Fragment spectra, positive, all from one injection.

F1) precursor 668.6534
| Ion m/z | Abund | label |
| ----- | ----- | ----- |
| 650.6440 | 100 | C42H84NO3+ loss of H2O |
| 300.2895 | 59 | C18H38NO2+ |
| 282.2789 | 56 | C18H36NO+ |
| 264.2683 | 36 | C18H34N+ |
| 318.2999 | 24 | C18H40NO3+ |
| 632.6342 | 21 | C42H82NO2+ loss of 2 H2O |
| 311.2942 | 19 | C20H39O2+ |
| 283.2629 | 19 | C18H35O2+ |
| 368.3883 | 17 | C24H50NO+ |
| 265.2524 | 14 | C18H33O+ |
| 252.2685 | 4 | C17H34N+ |
| 95.0852 | 3 |  |
| 109.1010 | 2 |  |
Annotation: Likely the lipid Cer 42:0;O3 (C42H85NO4, [M+H]+). RT 24.9 min.

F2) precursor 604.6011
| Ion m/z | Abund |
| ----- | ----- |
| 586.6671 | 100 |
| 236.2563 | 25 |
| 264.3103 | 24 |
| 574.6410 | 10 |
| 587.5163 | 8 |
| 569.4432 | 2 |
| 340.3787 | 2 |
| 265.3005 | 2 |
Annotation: Ion formula probably C40H78NO2+. This scan alone may not settle the call. Some main peaks are unassigned, so the spectrum may be mixed. RT 24.7 min.

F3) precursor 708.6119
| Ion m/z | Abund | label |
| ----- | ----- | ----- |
| 411.3475 | 100 | C25H47O4+ |
| 435.3444 | 63 | C27H47O4+ |
| 409.4279 | 48 |  |
| 575.5421 | 33 | C41H69N+• |
| 603.5634 | 23 |  |
| 691.6296 | 15 |  |
| 437.3665 | 5 |  |
| 690.9153 | 4 |  |
| 673.6541 | 3 |  |
| 412.0891 | 2 |  |
| 263.3309 | 2 |  |
Annotation: Ion formula probably C43H82NO6+. Class: Glycerolipids. RT 24.8 min.

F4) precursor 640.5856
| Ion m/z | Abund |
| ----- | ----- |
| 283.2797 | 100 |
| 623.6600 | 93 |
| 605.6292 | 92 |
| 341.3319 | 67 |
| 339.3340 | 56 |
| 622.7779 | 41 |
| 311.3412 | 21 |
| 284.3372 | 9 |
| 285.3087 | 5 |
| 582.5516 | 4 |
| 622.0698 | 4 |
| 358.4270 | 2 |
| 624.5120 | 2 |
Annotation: Ion formula probably C39H78NO5+. Some main peaks are unassigned, so the spectrum may be mixed. RT 24.4 min.

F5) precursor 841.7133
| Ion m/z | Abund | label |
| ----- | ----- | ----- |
| 184.0399 | 100 | C11H6NO2+ |
| 781.6927 | 64 | C47H94N2O4P+ loss of C2H4O2 |
| 823.7649 | 34 |  |
| 782.6690 | 23 |  |
| 780.8309 | 13 |  |
| 717.7373 | 3 |  |
| 812.4028 | 2 |  |
Annotation: Likely the lipid SM 44:2;O2 (C49H97N2O6P, [M+H]+). This scan alone may not settle the call. RT 24.4 min.

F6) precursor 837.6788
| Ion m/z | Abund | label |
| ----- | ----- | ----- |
| 654.6156 | 100 |  |
| 778.6072 | 44 | C44H86NNaO6P+ loss of C3H9N |
| 146.9818 | 11 | C2H5NaO4P+ |
| 655.6208 | 6 |  |
| 837.6813 | 4 | precursor |
| 779.6138 | 3 |  |
| 632.6345 | 2 |  |
| 614.6226 | 2 |  |
Annotation: Likely the lipid SM 42:1;O2 (C47H95N2O6P, [M+Na]+). RT 24.3 min.

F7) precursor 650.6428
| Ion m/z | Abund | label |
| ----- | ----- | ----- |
| 632.6338 | 100 | C42H82NO2+ loss of H2O |
| 284.2946 | 43 | C18H38NO+ |
| 266.2841 | 23 | C18H36N+ |
| 633.6387 | 10 |  |
| 302.3052 | 8 | C18H40NO2+ |
| 614.6235 | 8 | C42H80NO+ loss of 2 H2O |
| 366.3730 | 3 |  |
| 650.6444 | 3 | precursor |
| 95.0852 | 3 |  |
| 268.2996 | 3 |  |
| 109.1010 | 2 |  |
| 349.3463 | 2 |  |
Annotation: A weak lead: Cer 42:1;O2, C42H83NO3, [M+H]+. RT 24.8 min.

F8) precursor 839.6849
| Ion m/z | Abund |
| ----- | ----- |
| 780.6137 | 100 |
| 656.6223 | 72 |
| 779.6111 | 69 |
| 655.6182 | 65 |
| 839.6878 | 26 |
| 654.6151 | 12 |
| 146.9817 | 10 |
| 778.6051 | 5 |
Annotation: Ion formula probably C47H95N2NaO6P+. The selected precursor is its M+2 isotope peak. RT 24.4 min.

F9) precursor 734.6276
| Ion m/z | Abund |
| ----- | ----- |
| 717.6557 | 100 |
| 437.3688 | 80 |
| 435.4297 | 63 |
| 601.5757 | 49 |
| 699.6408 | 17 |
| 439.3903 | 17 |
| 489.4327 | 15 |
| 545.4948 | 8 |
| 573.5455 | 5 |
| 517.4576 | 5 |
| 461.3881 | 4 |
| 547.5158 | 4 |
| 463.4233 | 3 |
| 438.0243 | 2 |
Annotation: Ion formula C45H84NO6+; adduct and structure open. This scan alone may not settle the call. RT 24.9 min.

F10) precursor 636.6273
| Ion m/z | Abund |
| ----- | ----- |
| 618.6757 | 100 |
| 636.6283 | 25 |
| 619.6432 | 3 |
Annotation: Likely inorganic or metal-containing ion. RT 24.9 min.

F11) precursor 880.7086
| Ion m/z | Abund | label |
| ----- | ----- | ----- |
| 597.5846 | 100 | C41H75NO+• |
| 598.5584 | 49 |  |
| 184.0643 | 47 |  |
| 861.8688 | 27 |  |
| 862.8613 | 25 |  |
| 599.5857 | 22 |  |
| 820.7695 | 12 |  |
| 600.5843 | 10 |  |
| 523.5688 | 9 |  |
| 767.7689 | 8 |  |
| 781.7475 | 6 |  |
| 613.5825 | 6 |  |
| 579.6170 | 6 |  |
| 339.2587 | 5 |  |
| 795.7540 | 5 |  |
| 768.7872 | 5 |  |
| 821.8385 | 5 |  |
| 541.5036 | 5 |  |
| 753.7391 | 4 |  |
| 809.7961 | 4 |  |
| 615.5986 | 4 |  |
| 782.7204 | 4 |  |
| 754.8135 | 4 |  |
| 524.5342 | 4 |  |
| 561.5356 | 4 |  |
| 796.7211 | 3 |  |
| 595.5216 | 3 |  |
| 616.5963 | 3 |  |
| 614.5444 | 3 |  |
| 543.4893 | 3 |  |
| 810.8798 | 3 |  |
| 580.6083 | 3 |  |
| 505.5624 | 3 |  |
| 542.5230 | 3 |  |
| 601.6771 | 3 |  |
| 557.6139 | 2 |  |
Annotation: Likely the lipid PC O-44:4 (C52H98NO7P, [M+H]+). This scan alone may not settle the call. RT 24.9 min.

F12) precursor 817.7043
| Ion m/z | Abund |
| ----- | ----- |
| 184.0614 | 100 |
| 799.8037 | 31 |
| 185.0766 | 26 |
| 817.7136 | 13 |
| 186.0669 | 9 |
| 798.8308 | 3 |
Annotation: A weak lead: SM 42:1;O2, C47H95N2O6P, [M+H]+. The selected precursor is its M+2 isotope peak. RT 24.4 min.

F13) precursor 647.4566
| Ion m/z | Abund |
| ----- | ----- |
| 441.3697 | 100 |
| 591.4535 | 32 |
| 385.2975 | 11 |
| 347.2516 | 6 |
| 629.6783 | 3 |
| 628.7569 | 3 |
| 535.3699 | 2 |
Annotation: Ion formula C42H64O3P+; adduct and structure open. This scan alone may not settle the call. RT 24.7 min.

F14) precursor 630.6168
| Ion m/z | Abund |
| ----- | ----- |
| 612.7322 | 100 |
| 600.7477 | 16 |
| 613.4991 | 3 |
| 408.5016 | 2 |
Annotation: Likely inorganic or metal-containing ion. This scan alone may not settle the call. RT 24.5 min.

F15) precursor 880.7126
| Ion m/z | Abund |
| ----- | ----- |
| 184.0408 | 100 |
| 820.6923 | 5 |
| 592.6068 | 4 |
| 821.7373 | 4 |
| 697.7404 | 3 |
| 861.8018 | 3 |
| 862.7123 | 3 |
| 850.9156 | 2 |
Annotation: Ion formula probably C52H99NO7P+. This scan alone may not settle the call. RT 24.3 min.

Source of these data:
Organism or sample type: Homo sapiens
Instrument: LTQ Velos ETD
Clinical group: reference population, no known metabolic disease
Method: LC-MS/MS lipidomics positive mode
Material: blood plasma
Dataset: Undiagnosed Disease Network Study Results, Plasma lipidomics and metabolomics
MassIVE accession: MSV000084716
